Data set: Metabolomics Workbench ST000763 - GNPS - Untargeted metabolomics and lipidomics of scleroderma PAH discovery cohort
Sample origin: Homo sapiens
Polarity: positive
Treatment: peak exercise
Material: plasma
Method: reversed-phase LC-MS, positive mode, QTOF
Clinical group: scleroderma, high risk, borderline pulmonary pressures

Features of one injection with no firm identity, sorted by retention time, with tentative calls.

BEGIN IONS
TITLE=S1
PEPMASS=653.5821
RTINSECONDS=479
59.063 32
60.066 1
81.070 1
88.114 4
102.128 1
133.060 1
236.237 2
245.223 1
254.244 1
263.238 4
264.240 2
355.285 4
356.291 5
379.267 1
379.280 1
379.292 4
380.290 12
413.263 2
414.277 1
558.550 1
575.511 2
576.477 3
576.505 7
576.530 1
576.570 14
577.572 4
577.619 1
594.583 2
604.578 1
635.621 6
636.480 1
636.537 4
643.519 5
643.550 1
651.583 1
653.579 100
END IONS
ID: Ion formula probably C39H77N2O5+. This scan alone may not settle the call.

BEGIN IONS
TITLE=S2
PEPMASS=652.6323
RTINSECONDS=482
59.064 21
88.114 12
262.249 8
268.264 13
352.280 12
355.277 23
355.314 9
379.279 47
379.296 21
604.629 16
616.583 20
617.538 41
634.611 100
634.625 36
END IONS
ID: Neutral losses: H2O to 634.625, CH4S to 604.629. Formula: undetermined. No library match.

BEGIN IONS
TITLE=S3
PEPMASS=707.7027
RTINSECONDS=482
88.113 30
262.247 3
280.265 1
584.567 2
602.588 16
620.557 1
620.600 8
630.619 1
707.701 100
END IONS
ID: Small ions: 88.113 C5H14N+. Ranked ion formulas (unconfirmed): C45H91N2O3+ 0.16. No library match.

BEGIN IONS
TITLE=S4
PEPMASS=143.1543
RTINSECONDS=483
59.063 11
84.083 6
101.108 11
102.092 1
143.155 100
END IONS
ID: C8H19N2+; most likely C8H18N2 as [M+H]+. No structure assigned.

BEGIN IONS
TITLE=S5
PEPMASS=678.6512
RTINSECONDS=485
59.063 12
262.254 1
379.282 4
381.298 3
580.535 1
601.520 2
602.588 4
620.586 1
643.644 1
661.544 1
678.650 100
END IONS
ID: Likely inorganic or metal-containing ion. This scan alone may not settle the call.

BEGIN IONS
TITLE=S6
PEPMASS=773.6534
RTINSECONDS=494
184.073 3
264.268 5 C18H34N+
392.389 3
614.621 28 C42H80NO+
632.633 87 C42H82NO2+
712.599 4 C42H83NO5P+ (C2H7NO lost)
755.643 13 C44H88N2O5P+ (H2O lost)
773.653 100 precursor
END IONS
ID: Tentatively the lipid PE-Cer 42:1;O2 (C44H89N2O6P, [M+H]+).

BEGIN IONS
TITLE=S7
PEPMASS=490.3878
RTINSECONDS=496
55.055 2
83.086 5 C6H11+
88.115 3
99.091 1
100.113 74 C6H14N+
149.020 4
210.118 1
389.244 1
391.293 6
455.325 1
459.843 1
473.334 1
490.389 100 precursor
END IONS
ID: Ion formula probably C30H52NO4+. The call may need more than this one scan.

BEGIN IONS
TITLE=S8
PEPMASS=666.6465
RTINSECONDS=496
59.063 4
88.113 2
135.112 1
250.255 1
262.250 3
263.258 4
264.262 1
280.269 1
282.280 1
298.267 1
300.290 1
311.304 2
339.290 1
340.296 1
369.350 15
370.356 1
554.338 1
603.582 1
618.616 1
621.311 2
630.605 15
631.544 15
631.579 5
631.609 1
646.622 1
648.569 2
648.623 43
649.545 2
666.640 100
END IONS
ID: Likely inorganic or metal-containing ion. This scan alone may not settle the call.

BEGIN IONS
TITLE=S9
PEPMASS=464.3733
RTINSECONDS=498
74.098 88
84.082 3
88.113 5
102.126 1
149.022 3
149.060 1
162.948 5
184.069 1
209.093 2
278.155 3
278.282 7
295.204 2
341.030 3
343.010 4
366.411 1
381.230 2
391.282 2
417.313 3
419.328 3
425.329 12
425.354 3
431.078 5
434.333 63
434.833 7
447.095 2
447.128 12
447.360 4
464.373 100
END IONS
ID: Ion formula probably C28H50NO4+. This scan alone may not settle the call.

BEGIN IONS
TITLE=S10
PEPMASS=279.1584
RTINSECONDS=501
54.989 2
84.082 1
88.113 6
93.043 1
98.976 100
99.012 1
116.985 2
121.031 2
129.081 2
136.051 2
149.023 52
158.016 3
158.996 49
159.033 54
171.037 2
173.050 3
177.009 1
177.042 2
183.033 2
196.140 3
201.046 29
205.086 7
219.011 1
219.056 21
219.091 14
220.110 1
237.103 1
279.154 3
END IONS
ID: Probably not a sample metabolite as such: calcium adduct ion, CaC10H27N2O4+.

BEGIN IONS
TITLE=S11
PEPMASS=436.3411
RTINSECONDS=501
57.073 1
71.089 2
88.112 1
121.030 4 C7H5O2+
149.022 65
167.034 13 C8H7O4+
250.155 2
261.152 6
279.158 4 C16H23O4+
279.176 2
309.233 2
335.194 1
349.214 3
353.181 3
391.283 66 C24H39O4+ (C2H7N lost)
436.341 100 precursor
END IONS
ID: C26H46NO4+; most likely C26H42O4 as [M+NH4]+. No structure assigned. This scan alone may not settle the call.

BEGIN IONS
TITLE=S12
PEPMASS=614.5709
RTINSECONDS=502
313.274 12 C19H37O3+
327.290 9 C20H39O3+
341.305 12 C21H41O3+
579.535 100 C37H71O4+ (H2O + NH3 lost)
597.548 3
614.573 17 precursor
END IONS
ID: Ion formula probably C37H76NO5+.

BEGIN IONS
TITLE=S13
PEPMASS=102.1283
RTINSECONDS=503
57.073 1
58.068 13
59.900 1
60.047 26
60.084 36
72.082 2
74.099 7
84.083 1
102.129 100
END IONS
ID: Ion formula probably C6H16N+.

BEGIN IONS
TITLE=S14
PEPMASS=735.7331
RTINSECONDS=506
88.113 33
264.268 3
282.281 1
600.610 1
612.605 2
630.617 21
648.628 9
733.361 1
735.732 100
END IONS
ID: Small ions: 88.113 C5H14N+. Ranked ion formulas (unconfirmed): C47H95N2O3+ 0.22. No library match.

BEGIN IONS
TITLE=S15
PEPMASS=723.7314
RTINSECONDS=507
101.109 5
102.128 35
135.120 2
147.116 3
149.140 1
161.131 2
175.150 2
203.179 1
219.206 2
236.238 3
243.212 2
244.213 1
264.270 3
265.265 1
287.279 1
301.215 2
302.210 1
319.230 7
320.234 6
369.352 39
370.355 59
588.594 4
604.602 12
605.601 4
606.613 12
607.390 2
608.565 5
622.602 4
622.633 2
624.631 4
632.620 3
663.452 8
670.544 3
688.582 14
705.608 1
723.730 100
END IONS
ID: Small ions: 102.128 C6H16N+. Ranked ion formulas (unconfirmed): C46H95N2O3+ 0.13. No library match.
